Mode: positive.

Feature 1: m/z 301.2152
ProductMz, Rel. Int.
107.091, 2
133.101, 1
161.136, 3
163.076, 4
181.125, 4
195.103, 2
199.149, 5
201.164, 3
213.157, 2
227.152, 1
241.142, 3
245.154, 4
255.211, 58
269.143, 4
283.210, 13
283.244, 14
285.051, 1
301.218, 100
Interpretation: Mass differences fit CH2O2 to 255.211. Likely formula C20H28O2 ([M+H]+, ion C20H29O2+). Retention 1153 s.
Candidates, with the chance of each: (Ent-7alpha)-7-Hydroxy-8(14),15-pimaradien-19-oic acid, C=CC1(C)C=C2C(O)CC3C(C)(C(=O)O)CCCC3(C)C2CC1 as [M+H-H2O]+ (0.14); C=CC1(C)CC=C2C(=CCC3C(C)(C(=O)O)CCCC23C)C1 as [M+H]+ (0.03); something else (0.83)

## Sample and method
Acquired on: TripleTOF 5600
Preparation in this study: Cell-free supernatant lyophilized, extracted with cold acetone, resuspended in water:acetonitrile 95:5. Phenyl-Hexyl nanoLC, TripleTOF 5600+ ESI positive, data-dependent acquisition.
Study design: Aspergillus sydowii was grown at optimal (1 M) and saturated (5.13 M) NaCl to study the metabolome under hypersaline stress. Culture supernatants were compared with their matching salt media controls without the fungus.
Sample: method: TripleTOF 5600+ positive, Phenyl-Hexyl nanoLC; run type: pooled QC
Study: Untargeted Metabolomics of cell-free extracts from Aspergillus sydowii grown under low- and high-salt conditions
